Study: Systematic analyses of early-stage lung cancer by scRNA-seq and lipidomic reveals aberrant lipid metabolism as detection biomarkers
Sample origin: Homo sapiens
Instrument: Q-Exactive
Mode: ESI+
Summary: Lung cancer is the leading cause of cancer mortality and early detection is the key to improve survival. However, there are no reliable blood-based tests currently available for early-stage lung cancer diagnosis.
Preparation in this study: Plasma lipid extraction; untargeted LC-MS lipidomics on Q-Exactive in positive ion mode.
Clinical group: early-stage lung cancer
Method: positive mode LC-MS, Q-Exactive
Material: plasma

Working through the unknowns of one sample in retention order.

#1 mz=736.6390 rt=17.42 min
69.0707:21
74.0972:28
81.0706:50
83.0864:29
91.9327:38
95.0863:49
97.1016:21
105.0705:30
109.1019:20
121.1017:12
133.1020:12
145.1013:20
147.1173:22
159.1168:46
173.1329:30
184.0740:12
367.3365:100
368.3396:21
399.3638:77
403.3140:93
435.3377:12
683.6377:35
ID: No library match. No formula scored well. Low-mass fragments fit 147.1173 C11H15+, 145.1013 C11H13+, 133.1020 C10H13+, 121.1017 C9H13+, 109.1019 C8H13+, 105.0705 C8H9+, 97.1016 C7H13+, 95.0863 C7H11+, 83.0864 C6H11+, 81.0706 C6H9+, 74.0972 C4H12N+, 69.0707 C5H9+.

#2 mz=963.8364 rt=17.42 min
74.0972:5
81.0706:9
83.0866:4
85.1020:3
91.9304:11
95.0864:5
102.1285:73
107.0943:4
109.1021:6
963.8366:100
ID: Composition C61H112NaO6+; not identified further. Another ion of the same compound would help confirm this.

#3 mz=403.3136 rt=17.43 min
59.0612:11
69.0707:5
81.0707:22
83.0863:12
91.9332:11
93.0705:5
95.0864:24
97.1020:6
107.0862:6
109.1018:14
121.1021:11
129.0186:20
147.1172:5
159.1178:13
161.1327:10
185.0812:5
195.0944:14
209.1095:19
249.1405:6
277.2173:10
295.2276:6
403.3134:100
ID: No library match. No formula scored well. Low-mass fragments fit 159.1178 C12H15+, 147.1172 C11H15+, 121.1021 C9H13+, 109.1018 C8H13+, 107.0862 C8H11+, 97.1020 C7H13+, 95.0864 C7H11+, 93.0705 C7H9+, 83.0863 C6H11+, 81.0707 C6H9+, 69.0707 C5H9+, 59.0612 C2H7N2+.

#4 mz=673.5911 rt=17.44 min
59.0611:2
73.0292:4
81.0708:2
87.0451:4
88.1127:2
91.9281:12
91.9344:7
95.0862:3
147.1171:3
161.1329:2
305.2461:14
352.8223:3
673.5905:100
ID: A weak lead: CE 18:1, C45H78O2, [M+Na]+.
Peaks: 73.0292 C3H5O2+; 81.0708 C6H9+; 87.0451 C4H7O2+; 95.0862 C7H11+; 147.1171 C11H15+; 161.1329 C12H17+; 305.2461 C18H34NaO2+; 673.5905 precursor

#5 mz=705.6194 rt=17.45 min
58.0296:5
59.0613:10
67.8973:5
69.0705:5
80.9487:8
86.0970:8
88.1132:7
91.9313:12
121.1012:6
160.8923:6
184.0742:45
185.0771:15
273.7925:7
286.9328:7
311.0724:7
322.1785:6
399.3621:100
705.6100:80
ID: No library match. No formula scored well. Low-mass fragments fit 88.1132 C5H14N+, 86.0970 C5H12N+, 69.0705 C5H9+, 59.0613 C2H7N2+.

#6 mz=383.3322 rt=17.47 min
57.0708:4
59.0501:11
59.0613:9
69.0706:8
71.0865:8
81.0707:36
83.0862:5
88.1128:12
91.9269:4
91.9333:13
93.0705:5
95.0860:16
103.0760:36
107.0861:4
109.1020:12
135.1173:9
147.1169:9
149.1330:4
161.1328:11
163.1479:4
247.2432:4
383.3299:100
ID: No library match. No formula scored well. Low-mass fragments fit 161.1328 C12H17+, 149.1330 C11H17+, 135.1173 C10H15+, 109.1020 C8H13+, 107.0861 C8H11+, 95.0860 C7H11+, 93.0705 C7H9+, 88.1128 C5H14N+, 83.0862 C6H11+, 81.0707 C6H9+, 71.0865 C5H11+, 69.0706 C5H9+, 59.0613 C2H7N2+, 59.0501 C3H7O+, 57.0708 C4H9+.

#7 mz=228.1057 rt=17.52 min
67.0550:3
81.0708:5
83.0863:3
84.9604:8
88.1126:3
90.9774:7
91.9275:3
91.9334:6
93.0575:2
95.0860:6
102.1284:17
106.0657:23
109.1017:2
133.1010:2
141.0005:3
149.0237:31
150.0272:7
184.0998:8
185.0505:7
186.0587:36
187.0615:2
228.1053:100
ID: Ion formula probably C11H18NO2S+. This spectrum alone may not be enough to confirm it.

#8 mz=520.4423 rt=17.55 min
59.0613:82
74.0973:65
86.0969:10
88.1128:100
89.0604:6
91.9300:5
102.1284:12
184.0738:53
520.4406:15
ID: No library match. No formula scored well. Low-mass fragments fit 102.1284 C6H16N+, 89.0604 C4H9O2+, 88.1128 C5H14N+, 86.0969 C5H12N+, 74.0973 C4H12N+, 59.0613 C2H7N2+.

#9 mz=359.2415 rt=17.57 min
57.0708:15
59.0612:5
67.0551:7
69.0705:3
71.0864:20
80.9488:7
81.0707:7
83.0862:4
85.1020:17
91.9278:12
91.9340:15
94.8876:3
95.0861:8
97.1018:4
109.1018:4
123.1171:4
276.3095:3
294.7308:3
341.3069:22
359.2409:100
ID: Ion C17H36NaO6+, likely [M+Na]+ of C17H36O6; structure open. Another ion of the same compound would help confirm this.
Peaks: 57.0708 C4H9+; 67.0551 C5H7+; 69.0705 C5H9+; 71.0864 C5H11+; 81.0707 C6H9+; 83.0862 C6H11+; 85.1020 C6H13+; 95.0861 C7H11+; 97.1018 C7H13+; 109.1018 C8H13+; 123.1171 C9H15+; 359.2409 precursor

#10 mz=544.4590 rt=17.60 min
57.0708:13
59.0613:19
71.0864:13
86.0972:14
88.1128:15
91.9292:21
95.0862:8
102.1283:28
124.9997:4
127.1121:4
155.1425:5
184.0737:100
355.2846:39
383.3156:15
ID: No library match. No formula scored well. Low-mass fragments fit 102.1283 C6H16N+, 95.0862 C7H11+, 88.1128 C5H14N+, 86.0972 C5H12N+, 71.0864 C5H11+, 59.0613 C2H7N2+, 57.0708 C4H9+.

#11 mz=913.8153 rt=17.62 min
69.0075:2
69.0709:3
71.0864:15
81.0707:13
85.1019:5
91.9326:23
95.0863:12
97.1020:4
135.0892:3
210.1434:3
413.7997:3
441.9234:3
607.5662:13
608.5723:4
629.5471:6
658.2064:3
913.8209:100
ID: Ion formula probably C57H110NaO6+.
Peaks: 69.0709 C5H9+; 71.0864 C5H11+; 81.0707 C6H9+; 85.1019 C6H13+; 95.0863 C7H11+; 97.1020 C7H13+; 913.8209 precursor

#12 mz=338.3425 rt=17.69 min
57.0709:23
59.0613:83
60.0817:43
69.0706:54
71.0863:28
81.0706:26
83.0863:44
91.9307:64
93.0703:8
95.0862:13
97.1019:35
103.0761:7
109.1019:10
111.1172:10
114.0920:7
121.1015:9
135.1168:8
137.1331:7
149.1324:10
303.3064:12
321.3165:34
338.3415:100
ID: Ion C22H44NO+, likely [M+H]+ of C22H43NO; structure open.
Peaks: 57.0709 C4H9+; 60.0817 C3H10N+; 69.0706 C5H9+; 71.0863 C5H11+; 81.0706 C6H9+; 83.0863 C6H11+; 93.0703 C7H9+; 95.0862 C7H11+; 97.1019 C7H13+; 109.1019 C8H13+; 111.1172 C8H15+; 114.0920 C6H12NO+; 121.1015 C9H13+; 135.1168 C10H15+; 137.1331 C10H17+; 149.1324 C11H17+; 303.3064 C22H39+; 321.3165 C22H41O+; 338.3415 precursor

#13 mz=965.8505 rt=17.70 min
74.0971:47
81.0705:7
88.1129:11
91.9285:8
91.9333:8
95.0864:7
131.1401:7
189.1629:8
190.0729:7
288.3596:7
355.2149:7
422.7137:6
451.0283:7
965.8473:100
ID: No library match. No formula scored well. Low-mass fragments fit 95.0864 C7H11+, 88.1129 C5H14N+, 81.0705 C6H9+, 74.0971 C4H12N+.

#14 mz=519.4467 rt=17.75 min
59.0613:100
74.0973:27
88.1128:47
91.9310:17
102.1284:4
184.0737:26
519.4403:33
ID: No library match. No formula scored well. Low-mass fragments fit 88.1128 C5H14N+, 74.0973 C4H12N+, 59.0613 C2H7N2+.

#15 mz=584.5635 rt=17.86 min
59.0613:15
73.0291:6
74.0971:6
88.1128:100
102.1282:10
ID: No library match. Tentative formulas, best first: C36H74NO4+ (score 0.59, explains 55%). Low-mass fragments fit 102.1282 C6H16N+, 88.1128 C5H14N+, 74.0971 C4H12N+, 73.0291 C3H5O2+.
